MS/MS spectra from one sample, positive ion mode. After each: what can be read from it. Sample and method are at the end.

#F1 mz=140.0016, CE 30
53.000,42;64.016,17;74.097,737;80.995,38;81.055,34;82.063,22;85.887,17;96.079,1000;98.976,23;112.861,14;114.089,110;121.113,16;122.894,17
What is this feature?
Reads as inorganic or metal-containing ion. This scan alone may not settle the call. The spectrum may be mixed. It comes off at 555 s.

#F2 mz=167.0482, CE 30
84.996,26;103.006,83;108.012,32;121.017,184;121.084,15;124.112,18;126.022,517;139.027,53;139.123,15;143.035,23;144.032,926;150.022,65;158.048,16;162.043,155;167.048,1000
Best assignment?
Best ion formula, uncertain: C4H11N2O3S+. This spectrum alone may not be enough to confirm it. It comes off at 555 s.

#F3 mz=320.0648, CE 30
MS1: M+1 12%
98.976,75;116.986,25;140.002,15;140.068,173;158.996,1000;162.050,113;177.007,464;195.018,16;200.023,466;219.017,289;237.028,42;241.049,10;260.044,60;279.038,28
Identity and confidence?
Reads as metal adduct ion. It comes off at 555 s.

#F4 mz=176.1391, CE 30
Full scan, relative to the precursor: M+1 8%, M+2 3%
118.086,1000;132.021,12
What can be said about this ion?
Ion formula C7H18N3O2+; adduct and structure open. It comes off at 556 s.
Peaks: 118.086 = C5H12NO2+

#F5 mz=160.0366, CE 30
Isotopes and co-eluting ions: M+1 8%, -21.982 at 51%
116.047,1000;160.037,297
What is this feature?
Ion C7H7NNaO2+, likely [M+Na]+ of C7H7NO2; structure open. This scan alone may not settle the call. It comes off at 560 s.
Chance of each structure for C7H7NO2 [M+Na]+: 2-Pyridylacetic acid, O=C(O)Cc1ccccn1, p=11%; 6-methylpyridine-2-carboxylic acid, Cc1cccc(C(=O)O)n1, p=3%; other, p=86%
Peaks: 116.047 = C6H7NNa+; 160.037 = C7H7NNaO2+ (precursor)

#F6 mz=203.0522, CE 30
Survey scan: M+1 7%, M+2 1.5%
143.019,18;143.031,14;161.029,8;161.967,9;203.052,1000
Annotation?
Ion C6H12NaO6+, likely [M+Na]+ of C6H12O6; structure open. It comes off at 563 s.

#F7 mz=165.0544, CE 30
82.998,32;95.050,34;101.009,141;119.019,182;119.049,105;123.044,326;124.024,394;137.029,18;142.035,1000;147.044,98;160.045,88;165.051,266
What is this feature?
Ion formula C9H9O3+; adduct and structure open. Another ion of the same compound would help confirm this. Much of the strong signal is not assigned to this ion. The spectrum may be mixed. It comes off at 565 s.

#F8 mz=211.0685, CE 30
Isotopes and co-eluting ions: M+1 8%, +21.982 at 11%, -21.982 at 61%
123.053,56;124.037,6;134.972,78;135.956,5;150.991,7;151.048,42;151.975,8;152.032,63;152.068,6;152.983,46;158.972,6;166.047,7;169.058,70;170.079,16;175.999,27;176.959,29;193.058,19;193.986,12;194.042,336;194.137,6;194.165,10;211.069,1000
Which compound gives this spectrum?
Likely Aceglutamide, CC(=O)NC(CCC(N)=O)C(=O)O (C7H12N2O4, [M+Na]+). Likely class: Carboxylic acids and derivatives. It comes off at 571 s.
Chance of each structure for C7H12N2O4 [M+Na]+: Aceglutamide, CC(=O)NC(CCC(N)=O)C(=O)O, p=86%; other, p=14%
Peaks: 123.053 = C4H8N2NaO+; 151.048 = C5H8N2NaO2+; 152.032 = C5H7NNaO3+; 169.058 = C5H10N2NaO3+; 193.058 = C7H10N2NaO3+; 194.042 = C7H9NNaO4+; 211.069 = C7H12N2NaO4+ (precursor)

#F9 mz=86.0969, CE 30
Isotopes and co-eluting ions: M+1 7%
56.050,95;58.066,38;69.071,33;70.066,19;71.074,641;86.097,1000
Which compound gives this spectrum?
Best ion formula, uncertain: C5H12N+. It comes off at 574 s.
Chance of each structure: n,n,n-trimethylethenaminium, C=C[N+](C)(C)C as [M]+, p=17%; diethyl(methanidylidene)azanium, [CH-]=[N+](CC)CC as [M+H]+, p=7%; N-ethenyl-N-methylethanamine, C=CN(C)CC as [M+H]+, p=3%; other, p=73%
Peaks: 56.050 = C3H6N+; 58.066 = C3H8N+; 69.071 = C5H9+; 86.097 = C5H12N+ (precursor)

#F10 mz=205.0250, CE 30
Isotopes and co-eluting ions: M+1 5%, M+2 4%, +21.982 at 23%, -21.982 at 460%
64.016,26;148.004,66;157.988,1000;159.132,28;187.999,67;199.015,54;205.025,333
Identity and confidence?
[M+Na]+ of C4H10N2O4S; best candidate, uncertain: 2-[(2-aminoacetyl)amino]ethanesulfonic acid, NCC(=O)NCCS(=O)(=O)O. It comes off at 587 s.
Chance of each structure for C4H10N2O4S [M+Na]+: 2-[(2-aminoacetyl)amino]ethanesulfonic acid, NCC(=O)NCCS(=O)(=O)O, p=70%; other, p=30%
Peaks: 148.004 = C2H7NNaO3S+; 157.988 = C3H5NNaO3S+; 187.999 = C4H7NNaO4S+; 205.025 = C4H10N2NaO4S+ (precursor)

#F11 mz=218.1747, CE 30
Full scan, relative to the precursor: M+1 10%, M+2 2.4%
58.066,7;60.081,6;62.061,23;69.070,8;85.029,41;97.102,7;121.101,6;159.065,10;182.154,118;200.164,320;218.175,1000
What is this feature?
[M+H]+ of C11H23NO3; best candidate, uncertain: 9-(2-hydroxyethylamino)nonanoic acid, O=C(O)CCCCCCCCNCCO. It comes off at 588 s.
Chance of each structure for C11H23NO3 [M+H]+: 9-(2-hydroxyethylamino)nonanoic acid, O=C(O)CCCCCCCCNCCO, p=55%; 8-(3-hydroxypropylamino)octanoic acid, O=C(O)CCCCCCCNCCCO, p=4%; 8-(2-hydroxyethylamino)nonanoic acid, CC(CCCCCCC(=O)O)NCCO, p=4%; other, p=37%
Peaks: 62.061 = C2H8NO+; 85.029 = C4H5O2+; 182.154 = C11H20NO+; 200.164 = C11H22NO2+; 218.175 = C11H24NO3+ (precursor)

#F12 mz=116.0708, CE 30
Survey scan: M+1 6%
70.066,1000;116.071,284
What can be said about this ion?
[M+H]+ of C5H9NO2: Proline, O=C(O)C1CCCN1. Likely class: Carboxylic acids and derivatives. This scan alone may not settle the call. It comes off at 589 s.
Chance of each structure for C5H9NO2 [M+H]+: Proline, O=C(O)C1CCCN1, p=90%; other, p=10%
Peaks: 70.066 = C4H8N+ pyrrolinium (proline/pyrrolidine immonium); 116.071 = C5H10NO2+ (precursor)

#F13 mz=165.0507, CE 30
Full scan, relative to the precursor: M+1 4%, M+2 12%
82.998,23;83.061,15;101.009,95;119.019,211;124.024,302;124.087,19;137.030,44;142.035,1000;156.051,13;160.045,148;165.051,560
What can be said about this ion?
Reads as magnesium adduct ion (MgC6H9N2O2+). It comes off at 590 s.

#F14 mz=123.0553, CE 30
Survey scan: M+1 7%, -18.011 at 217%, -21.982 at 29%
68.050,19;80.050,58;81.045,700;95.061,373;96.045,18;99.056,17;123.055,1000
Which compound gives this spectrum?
Likely imidazole propionate, O=C(O)CCc1c[nH]cn1 (C6H8N2O2, [M+H-H2O]+). Likely class: Azoles. It comes off at 591 s.
Chance of each structure for C6H8N2O2 [M+H-H2O]+: imidazole propionate, O=C(O)CCc1c[nH]cn1, p=81%; other, p=19%
Peaks: 80.050 = C5H6N+; 81.045 = C4H5N2+; 95.061 = C5H7N2+; 123.055 = C6H7N2O+ (precursor)

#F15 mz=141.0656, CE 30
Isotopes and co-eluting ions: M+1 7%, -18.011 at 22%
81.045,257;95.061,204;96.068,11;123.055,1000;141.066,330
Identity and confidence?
[M+H]+ of C6H8N2O2; best candidate, uncertain: imidazole propionate, O=C(O)CCc1c[nH]cn1. Likely class: Azoles. It comes off at 591 s.
Chance of each structure for C6H8N2O2 [M+H]+: imidazole propionate, O=C(O)CCc1c[nH]cn1, p=53%; 2-(1,2-dihydropyrazin-2-yl)acetic acid, O=C(O)CC1C=NC=CN1, p=5%; other, p=42%
Peaks: 81.045 = C4H5N2+; 95.061 = C5H7N2+; 123.055 = C6H7N2O+; 141.066 = C6H9N2O2+ (precursor)

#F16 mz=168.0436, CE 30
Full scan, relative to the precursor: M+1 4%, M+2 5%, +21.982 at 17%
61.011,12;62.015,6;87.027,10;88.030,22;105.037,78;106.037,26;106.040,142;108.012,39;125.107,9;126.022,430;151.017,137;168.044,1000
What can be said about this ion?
Likely 2-carbamimidamidoethanesulfonic acid, N=C(N)NCCS(=O)(=O)O (C3H9N3O3S, [M+H]+). Likely class: Organic sulfonic acids and derivatives. It comes off at 592 s.
Chance of each structure for C3H9N3O3S [M+H]+: 2-carbamimidamidoethanesulfonic acid, N=C(N)NCCS(=O)(=O)O, p=79%; other, p=21%
Peaks: 108.012 = C2H6NO2S+; 126.022 = C2H8NO3S+; 151.017 = C3H7N2O3S+; 168.044 = C3H10N3O3S+ (precursor)

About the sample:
Species: Mus musculus
Instrument: Thermo Q Exactive HF-X Orbitrap
Sample metadata: extract: acetonitrile/methanol/water 4/4/2; genotype: wild type; method: HILIC positive mode; treatment: fed (control); material: Liver
Title: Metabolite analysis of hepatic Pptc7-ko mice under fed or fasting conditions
